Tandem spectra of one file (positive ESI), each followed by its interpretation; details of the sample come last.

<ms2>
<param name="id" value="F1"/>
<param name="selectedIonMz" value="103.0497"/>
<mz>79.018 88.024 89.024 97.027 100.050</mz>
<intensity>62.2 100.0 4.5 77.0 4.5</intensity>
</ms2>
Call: Best ion formula, uncertain: C3H7N2O2+. A better scan would help confirm this. Some main peaks are unassigned, so the spectrum may be mixed. tR 6.2 min.

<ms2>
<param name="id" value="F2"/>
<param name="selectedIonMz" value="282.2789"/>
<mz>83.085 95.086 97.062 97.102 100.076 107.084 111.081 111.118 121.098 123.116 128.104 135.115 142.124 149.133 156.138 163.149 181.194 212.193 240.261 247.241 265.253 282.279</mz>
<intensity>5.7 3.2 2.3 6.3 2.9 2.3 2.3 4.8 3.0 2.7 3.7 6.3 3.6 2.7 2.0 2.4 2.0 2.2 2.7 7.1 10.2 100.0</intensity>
<assignment>"C6H11+" "C7H11+" "" "C7H13+" "C5H10NO+" "" "C7H11O+" "" "" "C9H15+" "" "C10H15+" "" "C11H17+" "C9H18NO+" "" "C13H25+" "" "" "C18H31+ (H2O + NH3 lost)" "C18H33O+ (NH3 lost)" "C18H36NO+ precursor"</assignment>
</ms2>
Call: Tentatively the lipid FA 18:1 amide (C18H35NO, [M+H]+). Estimated probability 0.54. tR 7.0 min.

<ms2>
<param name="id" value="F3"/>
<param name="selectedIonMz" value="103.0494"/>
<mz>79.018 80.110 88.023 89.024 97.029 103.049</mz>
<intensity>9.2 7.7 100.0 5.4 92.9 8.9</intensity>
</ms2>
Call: Best ion formula, uncertain: C3H7N2O2+. A better scan would help confirm this. Some main peaks are unassigned, so the spectrum may be mixed. tR 6.3 min.

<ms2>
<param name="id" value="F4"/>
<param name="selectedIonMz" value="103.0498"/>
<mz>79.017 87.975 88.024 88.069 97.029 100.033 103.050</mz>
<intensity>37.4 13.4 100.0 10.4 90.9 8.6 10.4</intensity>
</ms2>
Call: Best ion formula, uncertain: C3H7N2O2+. A better scan would help confirm this. Some main peaks are unassigned, so the spectrum may be mixed. tR 6.5 min.

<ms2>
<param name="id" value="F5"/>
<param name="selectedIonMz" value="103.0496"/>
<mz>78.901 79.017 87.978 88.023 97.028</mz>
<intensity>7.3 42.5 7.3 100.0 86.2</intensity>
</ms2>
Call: Best ion formula, uncertain: C3H7N2O2+. A better scan would help confirm this. Some main peaks are unassigned, so the spectrum may be mixed. tR 6.4 min.

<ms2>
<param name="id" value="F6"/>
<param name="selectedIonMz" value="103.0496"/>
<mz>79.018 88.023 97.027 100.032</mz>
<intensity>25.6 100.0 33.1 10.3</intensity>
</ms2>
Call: Best ion formula, uncertain: C3H7N2O2+. A better scan would help confirm this. Some main peaks are unassigned, so the spectrum may be mixed. tR 6.3 min.

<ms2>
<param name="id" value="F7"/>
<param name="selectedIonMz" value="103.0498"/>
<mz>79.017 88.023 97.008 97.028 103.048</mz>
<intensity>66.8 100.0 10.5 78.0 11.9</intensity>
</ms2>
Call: Best ion formula, uncertain: C3H7N2O2+. A better scan would help confirm this. Some main peaks are unassigned, so the spectrum may be mixed. tR 6.3 min.

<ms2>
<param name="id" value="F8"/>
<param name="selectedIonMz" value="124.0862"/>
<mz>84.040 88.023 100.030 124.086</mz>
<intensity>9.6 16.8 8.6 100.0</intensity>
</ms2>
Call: Best ion formula, uncertain: C6H10N3+. tR 6.5 min.

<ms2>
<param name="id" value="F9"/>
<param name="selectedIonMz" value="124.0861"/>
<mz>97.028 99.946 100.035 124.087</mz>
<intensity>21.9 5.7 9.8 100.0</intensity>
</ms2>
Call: Best ion formula, uncertain: C6H10N3+. tR 6.5 min.

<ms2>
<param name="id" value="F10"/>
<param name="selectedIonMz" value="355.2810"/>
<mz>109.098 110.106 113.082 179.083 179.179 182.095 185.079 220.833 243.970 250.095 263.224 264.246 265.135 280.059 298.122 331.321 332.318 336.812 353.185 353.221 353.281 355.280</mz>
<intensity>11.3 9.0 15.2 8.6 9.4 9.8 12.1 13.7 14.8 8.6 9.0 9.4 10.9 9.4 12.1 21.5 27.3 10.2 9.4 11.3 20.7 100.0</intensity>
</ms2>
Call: Ion formula C21H39O4+; adduct and structure open. A better scan would help confirm this. Some main peaks are unassigned, so the spectrum may be mixed. tR 6.2 min.

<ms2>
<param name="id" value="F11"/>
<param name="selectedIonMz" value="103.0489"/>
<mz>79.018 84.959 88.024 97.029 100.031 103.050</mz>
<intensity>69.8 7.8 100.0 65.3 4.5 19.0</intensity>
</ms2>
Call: No formula scored well. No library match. tR 7.1 min.

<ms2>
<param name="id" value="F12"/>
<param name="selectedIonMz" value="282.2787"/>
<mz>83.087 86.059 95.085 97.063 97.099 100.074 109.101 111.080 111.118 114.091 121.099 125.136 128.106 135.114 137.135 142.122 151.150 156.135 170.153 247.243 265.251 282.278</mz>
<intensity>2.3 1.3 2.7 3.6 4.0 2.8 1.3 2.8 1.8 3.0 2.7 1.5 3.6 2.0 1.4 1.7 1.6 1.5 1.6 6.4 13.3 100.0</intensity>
<assignment>"" "C4H8NO+" "C7H11+" "" "" "C5H10NO+" "C8H13+" "C7H11O+" "C8H15+" "C6H12NO+" "" "" "C7H14NO+" "" "" "C8H16NO+" "" "" "C10H20NO+" "C18H31+ (H2O + NH3 lost)" "C18H33O+ (NH3 lost)" "C18H36NO+ precursor"</assignment>
</ms2>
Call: Tentatively the lipid FA 18:1 amide (C18H35NO, [M+H]+). Estimated probability 0.54. tR 7.0 min.

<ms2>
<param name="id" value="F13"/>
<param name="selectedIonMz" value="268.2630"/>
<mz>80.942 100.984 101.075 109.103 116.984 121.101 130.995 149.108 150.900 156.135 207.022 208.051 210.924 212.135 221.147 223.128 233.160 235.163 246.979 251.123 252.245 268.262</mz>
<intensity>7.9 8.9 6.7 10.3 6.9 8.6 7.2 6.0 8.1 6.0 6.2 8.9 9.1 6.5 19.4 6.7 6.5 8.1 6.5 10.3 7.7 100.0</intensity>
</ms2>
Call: Best ion formula, uncertain: C17H34NO+. A better scan would help confirm this. tR 6.2 min.

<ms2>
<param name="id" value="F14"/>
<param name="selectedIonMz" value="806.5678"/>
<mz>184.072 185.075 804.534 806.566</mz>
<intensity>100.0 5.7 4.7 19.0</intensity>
<assignment>"C5H15NO4P+" "" "" "C46H81NO8P+ precursor"</assignment>
</ms2>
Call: Likely formula C46H80NO8P ([M+H]+, ion C46H81NO8P+). Class: Glycerophospholipids. A better scan would help confirm this. Estimated probability 0.82. tR 7.0 min.

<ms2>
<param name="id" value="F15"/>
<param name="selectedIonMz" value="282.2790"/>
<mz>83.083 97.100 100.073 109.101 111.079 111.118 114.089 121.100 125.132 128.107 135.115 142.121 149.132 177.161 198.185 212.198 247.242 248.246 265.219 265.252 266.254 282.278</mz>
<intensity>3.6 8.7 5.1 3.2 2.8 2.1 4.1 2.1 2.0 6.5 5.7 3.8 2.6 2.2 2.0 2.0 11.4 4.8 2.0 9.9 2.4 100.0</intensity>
<assignment>"" "C7H13+" "" "C8H13+" "" "C8H15+" "" "C9H13+" "C9H17+" "C7H14NO+" "C10H15+" "C8H16NO+" "C11H17+" "" "C12H24NO+ (C6H12 lost)" "" "C18H31+ (H2O + NH3 lost)" "" "" "C18H33O+ (NH3 lost)" "" "C18H36NO+ precursor"</assignment>
</ms2>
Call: Tentatively the lipid FA 18:1 amide (C18H35NO, [M+H]+). Estimated probability 0.50. tR 6.9 min.

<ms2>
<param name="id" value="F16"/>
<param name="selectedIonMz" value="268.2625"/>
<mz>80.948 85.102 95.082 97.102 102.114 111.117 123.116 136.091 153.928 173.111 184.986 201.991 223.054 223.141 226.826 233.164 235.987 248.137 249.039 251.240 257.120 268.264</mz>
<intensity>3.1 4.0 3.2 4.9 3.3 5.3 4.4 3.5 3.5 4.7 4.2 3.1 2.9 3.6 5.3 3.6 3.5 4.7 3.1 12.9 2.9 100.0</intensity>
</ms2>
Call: Best ion formula, uncertain: C17H34NO+. tR 6.2 min.

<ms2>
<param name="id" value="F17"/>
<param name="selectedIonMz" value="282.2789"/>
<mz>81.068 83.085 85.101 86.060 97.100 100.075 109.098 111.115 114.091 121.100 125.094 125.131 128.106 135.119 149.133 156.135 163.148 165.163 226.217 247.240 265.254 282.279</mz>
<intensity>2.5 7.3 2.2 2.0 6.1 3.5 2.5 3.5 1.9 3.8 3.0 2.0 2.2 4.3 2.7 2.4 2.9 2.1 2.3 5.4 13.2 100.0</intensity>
<assignment>"" "C6H11+" "C6H13+" "C4H8NO+" "C7H13+" "C5H10NO+" "" "C8H15+" "C6H12NO+" "C9H13+" "" "C9H17+" "C7H14NO+" "" "C11H17+" "" "" "C12H21+" "C14H28NO+ (C4H8 lost)" "C18H31+ (H2O + NH3 lost)" "C18H33O+ (NH3 lost)" "C18H36NO+ precursor"</assignment>
</ms2>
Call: Likely formula C18H35NO ([M+H]+, ion C18H36NO+). Class: Fatty Acyls. Estimated probability 0.84. tR 7.1 min.

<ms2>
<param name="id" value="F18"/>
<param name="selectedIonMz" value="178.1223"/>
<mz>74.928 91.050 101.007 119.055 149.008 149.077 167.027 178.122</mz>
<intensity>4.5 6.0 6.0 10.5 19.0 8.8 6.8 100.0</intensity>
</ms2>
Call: Best ion formula, uncertain: C11H16NO+. tR 6.3 min.

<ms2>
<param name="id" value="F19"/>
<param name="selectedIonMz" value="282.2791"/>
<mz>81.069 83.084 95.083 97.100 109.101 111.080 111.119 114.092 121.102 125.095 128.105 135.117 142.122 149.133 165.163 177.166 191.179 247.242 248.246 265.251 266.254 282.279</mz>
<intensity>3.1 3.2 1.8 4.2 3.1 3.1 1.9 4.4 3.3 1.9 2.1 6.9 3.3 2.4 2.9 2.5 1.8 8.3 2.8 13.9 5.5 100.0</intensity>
<assignment>"C6H9+" "" "" "C7H13+" "C8H13+" "C7H11O+" "" "C6H12NO+" "C9H13+" "C8H13O+" "" "C10H15+" "C8H16NO+" "C11H17+" "C12H21+" "" "" "C18H31+ (H2O + NH3 lost)" "" "C18H33O+ (NH3 lost)" "" "C18H36NO+ precursor"</assignment>
</ms2>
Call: Tentatively the lipid FA 18:1 amide (C18H35NO, [M+H]+). Estimated probability 0.61. tR 6.9 min.

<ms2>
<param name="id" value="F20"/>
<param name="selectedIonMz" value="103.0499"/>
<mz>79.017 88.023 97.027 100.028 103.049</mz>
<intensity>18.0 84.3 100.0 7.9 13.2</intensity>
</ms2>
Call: Best ion formula, uncertain: C3H7N2O2+. A better scan would help confirm this. Some main peaks are unassigned, so the spectrum may be mixed. tR 6.3 min.

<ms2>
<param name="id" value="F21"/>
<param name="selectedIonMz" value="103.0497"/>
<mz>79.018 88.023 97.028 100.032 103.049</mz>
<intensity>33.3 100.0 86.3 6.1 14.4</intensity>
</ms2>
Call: Best ion formula, uncertain: C3H7N2O2+. A better scan would help confirm this. Some main peaks are unassigned, so the spectrum may be mixed. tR 6.5 min.

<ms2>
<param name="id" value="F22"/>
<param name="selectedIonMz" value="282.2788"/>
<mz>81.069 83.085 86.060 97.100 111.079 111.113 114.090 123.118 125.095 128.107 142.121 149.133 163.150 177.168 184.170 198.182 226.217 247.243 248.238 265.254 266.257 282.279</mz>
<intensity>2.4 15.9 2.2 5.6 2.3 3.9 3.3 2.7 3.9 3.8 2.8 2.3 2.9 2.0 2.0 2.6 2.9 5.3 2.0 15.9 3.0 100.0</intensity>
<assignment>"C6H9+" "C6H11+" "C4H8NO+" "C7H13+" "C7H11O+" "" "C6H12NO+" "C9H15+" "C8H13O+" "C7H14NO+" "" "C11H17+" "" "" "C11H22NO+ (C7H14 lost)" "" "C14H28NO+ (C4H8 lost)" "C18H31+ (H2O + NH3 lost)" "C17H30N+ (CH6O lost)" "C18H33O+ (NH3 lost)" "" "C18H36NO+ precursor"</assignment>
</ms2>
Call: Tentatively the lipid FA 18:1 amide (C18H35NO, [M+H]+). Estimated probability 0.54. tR 7.1 min.

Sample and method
Acquired on: maXis
Run type: pooled QC
Data set: CalTech murine model autism study
Accession: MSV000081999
